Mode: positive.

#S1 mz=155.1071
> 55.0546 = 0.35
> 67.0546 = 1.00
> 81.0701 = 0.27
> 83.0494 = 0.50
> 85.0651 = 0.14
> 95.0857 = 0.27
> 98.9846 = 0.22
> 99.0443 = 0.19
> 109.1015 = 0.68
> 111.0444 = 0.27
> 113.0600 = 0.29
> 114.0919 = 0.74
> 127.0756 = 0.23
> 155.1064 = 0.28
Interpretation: Ion C9H15O2+, likely [M+H]+ of C9H14O2; structure open. Confidence 0.90. The spectrum may be mixed. tR 1456 s. Collision energy 40.
Fragment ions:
  55.0546 = C4H7+ (C5H8O2 lost)
  67.0546 = C5H7+ (C4H8O2 lost)
  81.0701 = C6H9+ (C3H6O2 lost)
  83.0494 = C5H7O+ (C4H8O lost)
  85.0651 = C5H9O+ (C4H6O lost)
  95.0857 = C7H11+ (C2H4O2 lost)
  99.0443 = C5H7O2+ (C4H8 lost)
  109.1015 = C8H13+ (CH2O2 lost)
  111.0444 = C6H7O2+ (C3H8 lost)
  113.0600 = C6H9O2+ (C3H6 lost)
  127.0756 = C7H11O2+ (C2H4 lost)
  155.1064 = C9H15O2+ (precursor)

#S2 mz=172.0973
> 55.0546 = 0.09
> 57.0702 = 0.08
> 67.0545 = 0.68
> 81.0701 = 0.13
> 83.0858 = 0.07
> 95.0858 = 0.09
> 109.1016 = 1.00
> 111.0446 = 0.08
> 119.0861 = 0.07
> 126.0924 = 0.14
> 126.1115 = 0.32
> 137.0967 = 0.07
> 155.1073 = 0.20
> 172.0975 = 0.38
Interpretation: The ion is C8H14NO3+. The spectrum may be mixed. tR 1456 s. Collision energy 40.

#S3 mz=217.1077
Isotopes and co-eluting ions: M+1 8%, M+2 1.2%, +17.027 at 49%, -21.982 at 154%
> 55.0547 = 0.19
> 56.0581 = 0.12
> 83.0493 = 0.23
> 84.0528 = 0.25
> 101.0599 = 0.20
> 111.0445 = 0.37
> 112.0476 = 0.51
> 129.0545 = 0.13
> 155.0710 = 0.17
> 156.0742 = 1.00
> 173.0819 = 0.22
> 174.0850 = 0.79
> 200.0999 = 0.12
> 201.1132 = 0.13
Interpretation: Tentative composition C10H17O5+. This ion alone may not settle the call. Some main peaks are unassigned, so the spectrum may be mixed. tR 1456 s. Collision energy 40.

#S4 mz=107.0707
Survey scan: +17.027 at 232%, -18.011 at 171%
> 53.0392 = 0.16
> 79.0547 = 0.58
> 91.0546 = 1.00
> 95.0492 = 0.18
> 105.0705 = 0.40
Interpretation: Tentative composition C4H11O3+. This spectrum alone may not be enough to confirm it. tR 1457 s. Collision energy 40.

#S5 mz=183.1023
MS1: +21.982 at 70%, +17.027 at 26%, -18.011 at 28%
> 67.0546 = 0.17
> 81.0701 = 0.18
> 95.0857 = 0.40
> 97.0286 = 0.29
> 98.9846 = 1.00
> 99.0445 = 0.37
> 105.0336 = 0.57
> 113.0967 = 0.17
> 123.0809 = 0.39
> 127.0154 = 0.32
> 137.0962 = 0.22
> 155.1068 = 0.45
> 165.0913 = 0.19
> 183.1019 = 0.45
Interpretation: The ion is C10H15O3+. Confidence 1.00. tR 1457 s. Collision energy 40.
Fragment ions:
  67.0546 = C5H7+ (C5H8O3 lost)
  81.0701 = C6H9+ (C4H6O3 lost)
  95.0857 = C7H11+ (C3H4O3 lost)
  97.0286 = C5H5O2+ (C5H10O lost)
  99.0445 = C5H7O2+ (C5H8O lost)
  105.0336 = C7H5O+ (C3H10O2 lost)
  113.0967 = C7H13O+ (C3H2O2 lost)
  123.0809 = C8H11O+ (C2H4O2 lost)
  137.0962 = C9H13O+ (CH2O2 lost)
  155.1068 = C9H15O2+ (CO lost)
  165.0913 = C10H13O2+ (H2O lost)
  183.1019 = C10H15O3+ (precursor)

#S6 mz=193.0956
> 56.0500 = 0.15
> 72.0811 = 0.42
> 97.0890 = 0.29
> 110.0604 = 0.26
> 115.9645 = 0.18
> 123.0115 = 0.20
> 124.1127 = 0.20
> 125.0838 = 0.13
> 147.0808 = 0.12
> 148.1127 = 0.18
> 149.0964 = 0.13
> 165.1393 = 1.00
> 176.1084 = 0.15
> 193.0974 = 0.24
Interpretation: The ion is C8H14N2NaO2+. This ion alone may not settle the call. The spectrum may be mixed. tR 1457 s. Collision energy 40.

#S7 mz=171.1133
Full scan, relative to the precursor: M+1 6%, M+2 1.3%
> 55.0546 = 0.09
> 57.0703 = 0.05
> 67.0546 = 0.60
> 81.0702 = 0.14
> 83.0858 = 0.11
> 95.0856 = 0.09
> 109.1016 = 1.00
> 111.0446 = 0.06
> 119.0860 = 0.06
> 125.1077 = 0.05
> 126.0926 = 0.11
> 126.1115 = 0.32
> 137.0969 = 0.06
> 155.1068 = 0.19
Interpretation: The ion is C8H15N2O2+. tR 1458 s. Collision energy 40.

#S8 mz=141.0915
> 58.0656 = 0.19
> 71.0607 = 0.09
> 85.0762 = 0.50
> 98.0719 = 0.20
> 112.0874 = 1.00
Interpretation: Ion C8H13O2+, likely [M+H]+ of C8H12O2; structure open. The spectrum may be mixed. tR 1458 s. Collision energy 40.

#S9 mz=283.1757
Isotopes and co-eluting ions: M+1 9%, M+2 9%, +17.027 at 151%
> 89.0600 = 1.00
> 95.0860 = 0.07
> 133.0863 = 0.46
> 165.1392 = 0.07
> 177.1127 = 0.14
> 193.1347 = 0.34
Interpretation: Likely Hexaethylene glycol, OCCOCCOCCOCCOCCOCCO or a close isomer (C12H26O7, [M+H]+). Class: Organooxygen compounds. Confidence 0.79. tR 1458 s. Collision energy 40.
Fragment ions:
  89.0600 = C4H9O2+ (C8H18O5 lost)
  95.0860 = C7H11+ (C5H16O7 lost)
  133.0863 = C6H13O3+ (C6H14O4 lost)
  177.1127 = C8H17O4+ (C4H10O3 lost)
Candidates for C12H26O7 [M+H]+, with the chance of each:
  40% Hexaethylene glycol, OCCOCCOCCOCCOCCOCCO
  60% something else

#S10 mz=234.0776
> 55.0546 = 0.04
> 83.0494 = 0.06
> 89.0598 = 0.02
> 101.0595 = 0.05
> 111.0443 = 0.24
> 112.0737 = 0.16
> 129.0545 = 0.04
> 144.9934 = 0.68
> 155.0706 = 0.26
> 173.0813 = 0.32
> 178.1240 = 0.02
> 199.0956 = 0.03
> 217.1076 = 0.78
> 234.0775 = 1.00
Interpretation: Ion C7H17NNaO4S+, likely [M+Na]+ of C7H17NO4S; structure open. The spectrum may be mixed. tR 1458 s. Collision energy 40.

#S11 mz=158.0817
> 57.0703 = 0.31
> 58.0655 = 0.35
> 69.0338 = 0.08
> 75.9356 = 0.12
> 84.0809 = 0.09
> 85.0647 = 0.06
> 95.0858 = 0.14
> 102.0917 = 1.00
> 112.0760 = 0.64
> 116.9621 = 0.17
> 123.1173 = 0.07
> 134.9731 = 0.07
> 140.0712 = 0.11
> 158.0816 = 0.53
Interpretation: Ion C7H12NO3+, likely [M+H]+ of C7H11NO3; structure open. Confidence 0.78. The spectrum may be mixed. tR 1459 s. Collision energy 40.
Fragment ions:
  57.0703 = C4H9+ (C3H3NO3 lost)
  58.0655 = C3H8N+ (C4H4O3 lost)
  69.0338 = C4H5O+ (C3H7NO2 lost)
  84.0809 = C5H10N+ (C2H2O3 lost)
  85.0647 = C5H9O+ (C2H3NO2 lost)
  102.0917 = C5H12NO+ (C2O2 lost)
  112.0760 = C6H10NO+ (CH2O2 lost)
  140.0712 = C7H10NO2+ (H2O lost)
  158.0816 = C7H12NO3+ (precursor)

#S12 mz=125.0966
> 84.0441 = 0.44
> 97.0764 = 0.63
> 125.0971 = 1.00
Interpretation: The ion is C8H13O+. Possibly formed in the source. The spectrum may be mixed. tR 1459 s. Collision energy 40.

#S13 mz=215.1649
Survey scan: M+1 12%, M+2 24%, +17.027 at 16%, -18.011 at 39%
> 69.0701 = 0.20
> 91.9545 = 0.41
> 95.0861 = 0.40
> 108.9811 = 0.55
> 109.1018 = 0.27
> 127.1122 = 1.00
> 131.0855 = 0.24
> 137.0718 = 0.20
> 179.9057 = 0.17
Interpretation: Ion C12H23O3+, likely [M+H]+ of C12H22O3; structure open. Confidence 0.78. tR 1460 s. Collision energy 40.
Fragment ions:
  69.0701 = C5H9+ (C7H14O3 lost)
  95.0861 = C7H11+ (C5H12O3 lost)
  109.1018 = C8H13+ (C4H10O3 lost)
  127.1122 = C8H15O+ (C4H8O2 lost)
  131.0855 = C10H11+ (C2H12O3 lost)
Candidates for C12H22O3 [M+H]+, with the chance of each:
  11% CCCCCCCC(=O)OCC=CCO (in silico)
  89% something else

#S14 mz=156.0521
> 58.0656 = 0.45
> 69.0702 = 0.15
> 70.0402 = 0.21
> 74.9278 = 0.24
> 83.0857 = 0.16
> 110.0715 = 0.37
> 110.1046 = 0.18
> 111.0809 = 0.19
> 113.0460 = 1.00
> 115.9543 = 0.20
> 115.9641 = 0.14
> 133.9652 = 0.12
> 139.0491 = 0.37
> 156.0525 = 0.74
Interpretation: Tentative composition C4H6N5O2+. This spectrum alone may not be enough to confirm it. The spectrum may be mixed. tR 1460 s. Collision energy 40.

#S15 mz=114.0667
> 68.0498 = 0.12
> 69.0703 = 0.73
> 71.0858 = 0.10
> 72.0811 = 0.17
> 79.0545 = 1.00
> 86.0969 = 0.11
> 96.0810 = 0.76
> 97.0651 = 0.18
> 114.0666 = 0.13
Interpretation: Tentative composition C4H8N3O+. The spectrum may be mixed. tR 1460 s. Collision energy 40.

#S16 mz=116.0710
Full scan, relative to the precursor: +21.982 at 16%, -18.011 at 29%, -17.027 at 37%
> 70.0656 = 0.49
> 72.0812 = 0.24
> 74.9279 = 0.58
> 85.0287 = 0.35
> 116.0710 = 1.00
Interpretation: Ion C5H10NO2+, likely [M+H]+ of C5H9NO2; structure open. Confidence 0.78. tR 1460 s. Collision energy 40.
Fragment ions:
  70.0656 = C4H8N+ (CH2O2 lost)
  72.0812 = C4H10N+ (CO2 lost)
  85.0287 = C4H5O2+ (CH5N lost)
  116.0710 = C5H10NO2+ (precursor)
Candidates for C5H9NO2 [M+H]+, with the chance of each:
  33% Proline, O=C(O)C1CCCN1
  5% Allylglycine, C=CCC(N)C(=O)O
  62% something else

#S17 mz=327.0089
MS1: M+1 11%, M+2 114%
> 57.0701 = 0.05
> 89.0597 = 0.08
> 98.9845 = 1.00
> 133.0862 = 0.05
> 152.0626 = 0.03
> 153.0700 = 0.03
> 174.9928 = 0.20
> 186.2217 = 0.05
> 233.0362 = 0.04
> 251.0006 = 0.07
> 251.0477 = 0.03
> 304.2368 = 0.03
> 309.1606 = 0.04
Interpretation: Tentative composition C9H19Cl3O4P+. Class: Organic phosphoric acids and derivatives. Confidence 0.88. tR 1460 s. Collision energy 40.
Fragment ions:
  57.0701 = C4H9+
Candidates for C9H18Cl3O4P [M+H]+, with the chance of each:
  30% Tris(1-chloro-2-propyl)phosphate, CC(CCl)OP(=O)(OC(C)CCl)OC(C)CCl
  4% Tris(2-chloropropyl) phosphate, CC(Cl)COP(=O)(OCC(C)Cl)OCC(C)Cl
  66% something else

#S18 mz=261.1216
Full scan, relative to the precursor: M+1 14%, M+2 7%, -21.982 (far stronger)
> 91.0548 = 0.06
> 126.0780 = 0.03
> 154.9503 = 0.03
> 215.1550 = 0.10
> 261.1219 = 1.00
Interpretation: Tentative composition C12H18N2NaO3+. This scan alone may not settle the call. tR 1461 s. Collision energy 40.

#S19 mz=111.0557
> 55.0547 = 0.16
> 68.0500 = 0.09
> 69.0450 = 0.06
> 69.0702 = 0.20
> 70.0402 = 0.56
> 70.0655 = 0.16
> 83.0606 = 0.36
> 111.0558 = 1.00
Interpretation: Ion C5H7N2O+, likely [M+H]+ of C5H6N2O; structure open. The spectrum may be mixed. tR 1461 s. Collision energy 40.

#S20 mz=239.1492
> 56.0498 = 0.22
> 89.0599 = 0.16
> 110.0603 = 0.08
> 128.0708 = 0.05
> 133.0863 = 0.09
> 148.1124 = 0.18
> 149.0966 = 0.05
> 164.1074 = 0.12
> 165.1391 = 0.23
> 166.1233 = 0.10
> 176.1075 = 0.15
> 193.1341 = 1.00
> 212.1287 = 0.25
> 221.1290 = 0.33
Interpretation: Small ions: 166.1233 C10H16NO+, 165.1391 C10H17N2+, 164.1074 C10H14NO+, 133.0863 C6H13O3+, 110.0603 C6H8NO+, 89.0599 C4H9O2+, 56.0498 C3H6N+. Possible markers: 89.0599 (polyethylene glycol unit). The spectrum may be mixed. tR 1462 s. Collision energy 40.

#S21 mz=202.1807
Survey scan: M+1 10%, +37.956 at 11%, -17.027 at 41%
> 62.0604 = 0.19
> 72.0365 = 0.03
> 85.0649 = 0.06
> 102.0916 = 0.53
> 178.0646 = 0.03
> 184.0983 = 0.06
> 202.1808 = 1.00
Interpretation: Tentatively 4-Hydroxy-1-(2-hydroxyethyl)-2,2,6,6-tetramethylpiperidine, CC1(C)CC(O)CC(C)(C)N1CCO or a related isomer (C11H23NO2, [M+H]+). Class: Piperidines. Confidence 0.52. tR 1462 s. Collision energy 40.
Fragment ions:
  62.0604 = C2H8NO+ (C9H16O lost)
  85.0649 = C5H9O+ (C6H15NO lost)
  102.0916 = C5H12NO+ (C6H12O lost)
  202.1808 = C11H24NO2+ (precursor)
Candidates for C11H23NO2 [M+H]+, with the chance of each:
  39% 4-Hydroxy-1-(2-hydroxyethyl)-2,2,6,6-tetramethylpiperidine, CC1(C)CC(O)CC(C)(C)N1CCO
  4% 1-(2-hydroxyethyl)-2,2,5,6-tetramethylpiperidin-4-ol, CC1C(O)CC(C)(C)N(CCO)C1C
  4% 1-(2-hydroxyethyl)-2,2,5,5-tetramethylpiperidin-4-ol, CC1(C)CN(CCO)C(C)(C)CC1O
  53% something else

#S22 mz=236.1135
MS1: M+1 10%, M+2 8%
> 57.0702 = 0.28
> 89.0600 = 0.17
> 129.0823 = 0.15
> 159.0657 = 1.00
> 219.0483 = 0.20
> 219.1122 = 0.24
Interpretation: [M+NH4]+ of C9H14O6; best candidate, uncertain: triacetin, CC(=O)OCC(COC(C)=O)OC(C)=O. Confidence 0.53. tR 1462 s. Collision energy 40.
Fragment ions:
  57.0702 = C4H9+ (C5H9NO6 lost)
  89.0600 = C4H9O2+ (C5H9NO4 lost)
  159.0657 = C7H11O4+ (C2H7NO2 lost)
Candidates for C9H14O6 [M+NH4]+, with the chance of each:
  53% triacetin, CC(=O)OCC(COC(C)=O)OC(C)=O
  47% something else

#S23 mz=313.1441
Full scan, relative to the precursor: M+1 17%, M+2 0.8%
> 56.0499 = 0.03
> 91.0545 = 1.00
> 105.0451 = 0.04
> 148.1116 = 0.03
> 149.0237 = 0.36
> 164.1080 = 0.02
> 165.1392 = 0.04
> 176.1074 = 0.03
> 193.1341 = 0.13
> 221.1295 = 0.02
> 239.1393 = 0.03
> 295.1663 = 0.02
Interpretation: Likely Benzyl butyl phthalate, CCCCOC(=O)c1ccccc1C(=O)OCc1ccccc1 or a close isomer (C19H20O4, [M+H]+). Class: Benzene and substituted derivatives. Confidence 0.85. tR 1463 s. Collision energy 40.
Fragment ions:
  91.0545 = C7H7+
  149.0237 = C8H5O3+ (C11H16O lost)
Candidates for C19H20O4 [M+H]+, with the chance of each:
  85% Benzyl butyl phthalate, CCCCOC(=O)c1ccccc1C(=O)OCc1ccccc1
  15% something else

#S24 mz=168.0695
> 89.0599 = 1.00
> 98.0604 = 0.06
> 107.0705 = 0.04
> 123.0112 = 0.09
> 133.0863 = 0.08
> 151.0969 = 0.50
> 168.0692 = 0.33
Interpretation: Tentative composition C5H14NO3S+. This spectrum alone may not be enough to confirm it. Confidence 0.78. The spectrum may be mixed. tR 1463 s. Collision energy 40.
Fragment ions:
  89.0599 = C4H9O2+ (CH5NOS lost)
  98.0604 = C5H8NO+ (H6O2S lost)
  107.0705 = C4H11O3+ (CH3NS lost)
  123.0112 = C3H7O3S+ (C2H7N lost)
  168.0692 = C5H14NO3S+ (precursor)

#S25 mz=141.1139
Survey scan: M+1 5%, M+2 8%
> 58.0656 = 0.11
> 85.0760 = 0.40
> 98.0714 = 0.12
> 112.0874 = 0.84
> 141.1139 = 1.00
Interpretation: Likely Methenamine, C1N2CN3CN1CN(C2)C3 or a close isomer (C6H12N4, [M+H]+). Class: Diazinanes. Confidence 0.90. tR 1463 s. Collision energy 40.
Fragment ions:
  58.0656 = C3H8N+ (C3H5N3 lost)
  85.0760 = C4H9N2+ (C2H4N2 lost)
  98.0714 = C4H8N3+ (C2H5N lost)
  112.0874 = C5H10N3+ (CH3N lost)
  141.1139 = C6H13N4+ (precursor)
Candidates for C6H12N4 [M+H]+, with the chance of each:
  45% Methenamine, C1N2CN3CN1CN(C2)C3
  55% something else

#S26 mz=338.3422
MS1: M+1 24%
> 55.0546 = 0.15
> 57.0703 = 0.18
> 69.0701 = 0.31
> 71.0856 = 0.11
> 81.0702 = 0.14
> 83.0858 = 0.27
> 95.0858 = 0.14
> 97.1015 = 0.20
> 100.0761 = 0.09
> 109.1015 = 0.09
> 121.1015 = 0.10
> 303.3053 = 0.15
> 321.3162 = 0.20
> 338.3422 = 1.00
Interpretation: Ion C22H44NO+, likely [M+H]+ of C22H43NO; structure open. Class: Fatty Acyls. Confidence 0.94. tR 1464 s. Collision energy 40.
Fragment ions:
  55.0546 = C4H7+
  57.0703 = C4H9+
  69.0701 = C5H9+
  71.0856 = C5H11+
  81.0702 = C6H9+
  83.0858 = C6H11+
  95.0858 = C7H11+
  97.1015 = C7H13+
  100.0761 = C5H10NO+
  109.1015 = C8H13+
  121.1015 = C9H13+
  303.3053 = C22H39+ (H2O + NH3 lost)
  321.3162 = C22H41O+ (NH3 lost)
  338.3422 = C22H44NO+ (precursor)

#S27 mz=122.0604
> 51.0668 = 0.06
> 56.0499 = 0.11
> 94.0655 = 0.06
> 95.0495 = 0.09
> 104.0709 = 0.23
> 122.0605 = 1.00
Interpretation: Ion C7H8NO+, likely [M+H]+ of C7H7NO; structure open. The spectrum may be mixed. tR 1464 s. Collision energy 40.

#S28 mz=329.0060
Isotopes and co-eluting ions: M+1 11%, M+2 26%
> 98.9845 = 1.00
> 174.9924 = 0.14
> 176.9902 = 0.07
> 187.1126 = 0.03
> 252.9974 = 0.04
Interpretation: Tentative composition C9H19Cl3O4P+. Class: Organic phosphoric acids and derivatives. The selected precursor is its M+2 isotope peak. Confidence 0.86. tR 1465 s. Collision energy 40.

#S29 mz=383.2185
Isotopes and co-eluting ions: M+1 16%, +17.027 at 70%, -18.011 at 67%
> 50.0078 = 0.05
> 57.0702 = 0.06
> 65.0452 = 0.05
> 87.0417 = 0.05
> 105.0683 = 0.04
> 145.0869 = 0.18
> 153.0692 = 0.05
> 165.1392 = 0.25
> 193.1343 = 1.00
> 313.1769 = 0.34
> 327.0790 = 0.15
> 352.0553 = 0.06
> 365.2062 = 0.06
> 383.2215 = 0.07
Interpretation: Candidate ion formulas, none certain: C19H31N2O6+ 0.88. Top candidate: [M+H]+ of C19H30N2O6. Assuming C19H31N2O6+: fragments: 313.1769 C15H25N2O5+, 193.1343 C11H17N2O+, 165.1392 C10H17N2+, 145.0869 C7H13O3+, 57.0702 C4H9+. tR 1465 s. Collision energy 40.

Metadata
MS platform: Thermo Q Exactive HF-X Orbitrap
Preparation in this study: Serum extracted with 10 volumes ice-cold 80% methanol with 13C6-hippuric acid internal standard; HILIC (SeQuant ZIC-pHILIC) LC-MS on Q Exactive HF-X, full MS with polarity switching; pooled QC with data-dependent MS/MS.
Sample metadata: method: positive ion data-dependent MS/MS; run type: pooled QC; chromatography: HILIC; SeQuant ZIC- pHILIC (150 x 2.1mm,5um); material: Blood (serum)
Title: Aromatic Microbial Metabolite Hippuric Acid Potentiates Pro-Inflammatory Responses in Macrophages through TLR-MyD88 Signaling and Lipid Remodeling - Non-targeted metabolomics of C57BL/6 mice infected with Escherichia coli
